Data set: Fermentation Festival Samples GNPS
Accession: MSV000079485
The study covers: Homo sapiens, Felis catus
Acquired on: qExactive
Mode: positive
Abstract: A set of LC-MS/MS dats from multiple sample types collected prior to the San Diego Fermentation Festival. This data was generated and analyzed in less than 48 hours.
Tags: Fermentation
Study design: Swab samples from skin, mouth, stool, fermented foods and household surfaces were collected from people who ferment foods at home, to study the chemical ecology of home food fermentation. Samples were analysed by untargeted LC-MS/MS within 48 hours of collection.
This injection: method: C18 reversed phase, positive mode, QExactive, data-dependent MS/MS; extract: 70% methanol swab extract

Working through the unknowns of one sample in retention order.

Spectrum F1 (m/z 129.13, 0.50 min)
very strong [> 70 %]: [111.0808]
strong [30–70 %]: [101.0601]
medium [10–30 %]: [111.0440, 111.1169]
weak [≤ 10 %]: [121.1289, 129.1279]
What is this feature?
No formula scored well. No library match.

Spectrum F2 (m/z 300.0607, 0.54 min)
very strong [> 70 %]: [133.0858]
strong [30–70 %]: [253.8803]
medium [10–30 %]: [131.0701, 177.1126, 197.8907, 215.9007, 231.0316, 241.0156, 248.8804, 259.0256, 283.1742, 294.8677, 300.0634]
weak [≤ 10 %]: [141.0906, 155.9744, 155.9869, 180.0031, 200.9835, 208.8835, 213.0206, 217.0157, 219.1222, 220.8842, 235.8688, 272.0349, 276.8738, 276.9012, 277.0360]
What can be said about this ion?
No formula scored well. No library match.

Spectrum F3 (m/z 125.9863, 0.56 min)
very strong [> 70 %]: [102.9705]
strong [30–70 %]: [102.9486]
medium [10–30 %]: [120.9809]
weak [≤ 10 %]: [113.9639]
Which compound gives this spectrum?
Likely inorganic or metal-containing ion.

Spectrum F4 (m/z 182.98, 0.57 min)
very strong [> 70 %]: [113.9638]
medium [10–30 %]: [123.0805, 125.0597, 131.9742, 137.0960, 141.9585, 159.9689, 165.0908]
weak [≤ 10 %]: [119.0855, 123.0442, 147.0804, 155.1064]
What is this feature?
Likely inorganic or metal-containing ion. A better scan would help confirm this.

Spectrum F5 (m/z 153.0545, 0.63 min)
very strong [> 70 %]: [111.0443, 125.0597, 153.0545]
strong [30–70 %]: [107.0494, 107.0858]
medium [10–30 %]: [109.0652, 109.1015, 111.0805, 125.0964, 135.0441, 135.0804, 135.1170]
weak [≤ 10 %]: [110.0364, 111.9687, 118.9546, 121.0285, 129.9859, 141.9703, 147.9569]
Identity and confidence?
Fragments with one fitting formula: 125.0597 C7H9O2+, 111.0443 C6H7O2+, 109.0652 C7H9O+, 107.0494 C7H7O+. No formula scored well. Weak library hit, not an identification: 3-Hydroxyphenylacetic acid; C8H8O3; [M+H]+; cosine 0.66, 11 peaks.

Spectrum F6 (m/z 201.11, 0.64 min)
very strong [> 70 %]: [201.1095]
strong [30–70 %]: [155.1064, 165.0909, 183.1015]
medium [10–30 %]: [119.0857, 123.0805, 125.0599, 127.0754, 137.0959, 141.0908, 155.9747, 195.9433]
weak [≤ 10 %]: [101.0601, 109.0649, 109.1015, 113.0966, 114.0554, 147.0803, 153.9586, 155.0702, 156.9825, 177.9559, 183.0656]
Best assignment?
Fragments with one fitting formula: 155.1064 C9H15O2+, 141.0908 C8H13O2+, 137.0959 C9H13O+, 127.0754 C7H11O2+, 125.0599 C7H9O2+. No formula scored well. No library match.

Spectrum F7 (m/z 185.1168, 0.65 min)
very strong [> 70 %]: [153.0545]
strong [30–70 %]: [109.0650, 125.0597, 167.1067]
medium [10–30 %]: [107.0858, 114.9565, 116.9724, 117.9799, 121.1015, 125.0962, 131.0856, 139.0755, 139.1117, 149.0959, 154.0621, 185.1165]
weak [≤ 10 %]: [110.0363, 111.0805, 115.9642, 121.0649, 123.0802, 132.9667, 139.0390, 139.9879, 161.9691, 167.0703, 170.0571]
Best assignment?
Fragments with one fitting formula: 139.1117 C9H15O+, 125.0962 C8H13O+, 125.0597 C7H9O2+, 123.0802 C8H11O+, 111.0805 C7H11O+, 109.0650 C7H9O+, 107.0858 C8H11+. No formula scored well. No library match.

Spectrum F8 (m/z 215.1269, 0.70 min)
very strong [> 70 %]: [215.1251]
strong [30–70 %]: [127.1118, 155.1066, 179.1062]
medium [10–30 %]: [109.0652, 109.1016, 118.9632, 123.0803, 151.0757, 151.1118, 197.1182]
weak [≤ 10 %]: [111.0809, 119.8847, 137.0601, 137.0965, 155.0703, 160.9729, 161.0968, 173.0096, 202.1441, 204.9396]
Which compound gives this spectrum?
Fragments with one fitting formula: 155.1066 C9H15O2+, 155.0703 C8H11O3+, 151.1118 C10H15O+, 137.0965 C9H13O+, 127.1118 C8H15O+, 123.0803 C8H11O+, 111.0809 C7H11O+, 109.1016 C8H13+, 109.0652 C7H9O+. No formula scored well. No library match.

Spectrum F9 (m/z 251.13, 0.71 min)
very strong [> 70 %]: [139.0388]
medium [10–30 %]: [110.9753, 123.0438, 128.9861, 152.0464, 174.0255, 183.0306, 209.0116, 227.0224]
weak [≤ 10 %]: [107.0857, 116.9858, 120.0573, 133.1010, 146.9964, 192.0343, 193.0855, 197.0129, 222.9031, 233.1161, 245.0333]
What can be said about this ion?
Fragments with one fitting formula: 107.0857 C8H11+. No formula scored well. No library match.

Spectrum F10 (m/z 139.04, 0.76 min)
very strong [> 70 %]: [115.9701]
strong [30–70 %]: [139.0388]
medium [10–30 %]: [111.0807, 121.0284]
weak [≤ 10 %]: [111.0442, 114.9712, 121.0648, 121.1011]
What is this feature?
Fragments with one fitting formula: 111.0442 C6H7O2+. No formula scored well. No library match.

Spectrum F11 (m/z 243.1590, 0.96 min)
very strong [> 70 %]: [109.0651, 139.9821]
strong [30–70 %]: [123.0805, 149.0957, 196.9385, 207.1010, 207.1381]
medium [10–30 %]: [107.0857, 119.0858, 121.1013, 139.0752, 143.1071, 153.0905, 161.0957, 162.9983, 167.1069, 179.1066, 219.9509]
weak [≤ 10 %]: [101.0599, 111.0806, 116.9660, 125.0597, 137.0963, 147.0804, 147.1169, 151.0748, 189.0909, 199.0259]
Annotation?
Fragments with one fitting formula: 167.1069 C10H15O2+, 143.1071 C8H15O2+, 137.0963 C9H13O+, 125.0597 C7H9O2+, 123.0805 C8H11O+, 111.0806 C7H11O+, 109.0651 C7H9O+, 107.0857 C8H11+, 101.0599 C5H9O2+. No formula scored well. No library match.

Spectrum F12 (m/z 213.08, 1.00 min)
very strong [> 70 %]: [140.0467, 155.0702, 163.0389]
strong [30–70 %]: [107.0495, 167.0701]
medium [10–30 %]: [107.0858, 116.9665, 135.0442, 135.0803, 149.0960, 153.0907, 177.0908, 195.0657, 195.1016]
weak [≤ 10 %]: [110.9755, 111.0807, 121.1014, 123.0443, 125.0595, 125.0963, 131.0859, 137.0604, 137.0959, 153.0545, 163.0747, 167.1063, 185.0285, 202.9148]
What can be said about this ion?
Fragments with one fitting formula: 149.0960 C10H13O+, 135.0803 C9H11O+, 125.0963 C8H13O+, 111.0807 C7H11O+, 107.0858 C8H11+, 107.0495 C7H7O+. No formula scored well. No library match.

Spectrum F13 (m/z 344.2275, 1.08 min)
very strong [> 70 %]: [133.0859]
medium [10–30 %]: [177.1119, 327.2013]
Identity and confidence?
Fragments with one fitting formula: 133.0859 C6H13O3+. No formula scored well. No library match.

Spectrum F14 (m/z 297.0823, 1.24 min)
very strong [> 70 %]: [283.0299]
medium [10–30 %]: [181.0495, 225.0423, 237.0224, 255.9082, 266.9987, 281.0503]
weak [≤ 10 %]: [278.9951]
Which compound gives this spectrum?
Reads as iron adduct ion (FeC10H25O4S+).

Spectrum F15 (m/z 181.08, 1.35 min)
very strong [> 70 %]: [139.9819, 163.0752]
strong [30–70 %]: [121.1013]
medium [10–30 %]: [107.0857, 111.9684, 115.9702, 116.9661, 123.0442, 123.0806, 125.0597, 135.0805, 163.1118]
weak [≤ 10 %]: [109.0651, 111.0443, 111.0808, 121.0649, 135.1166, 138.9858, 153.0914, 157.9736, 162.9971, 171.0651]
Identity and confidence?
Fragments with one fitting formula: 107.0857 C8H11+. No formula scored well. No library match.

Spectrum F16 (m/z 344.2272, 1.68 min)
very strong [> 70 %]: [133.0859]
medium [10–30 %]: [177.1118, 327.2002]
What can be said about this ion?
Fragments with one fitting formula: 133.0859 C6H13O3+. No formula scored well. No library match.

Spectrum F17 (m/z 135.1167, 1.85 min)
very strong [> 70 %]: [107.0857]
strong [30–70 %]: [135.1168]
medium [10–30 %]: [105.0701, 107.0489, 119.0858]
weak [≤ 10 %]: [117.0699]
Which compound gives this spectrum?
Fragments with one fitting formula: 119.0858 C9H11+, 107.0857 C8H11+, 105.0701 C8H9+. No formula scored well. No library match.

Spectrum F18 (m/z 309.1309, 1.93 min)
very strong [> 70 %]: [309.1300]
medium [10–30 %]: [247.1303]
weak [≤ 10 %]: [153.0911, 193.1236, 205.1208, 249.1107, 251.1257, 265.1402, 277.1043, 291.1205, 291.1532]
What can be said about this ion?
No formula scored well. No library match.

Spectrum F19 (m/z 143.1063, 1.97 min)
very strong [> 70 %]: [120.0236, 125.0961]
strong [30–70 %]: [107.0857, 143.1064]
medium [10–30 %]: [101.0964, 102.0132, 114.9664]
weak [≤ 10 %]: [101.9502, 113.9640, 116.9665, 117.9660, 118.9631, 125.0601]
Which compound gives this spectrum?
Fragments with one fitting formula: 125.0961 C8H13O+, 101.0964 C6H13O+. No formula scored well. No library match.
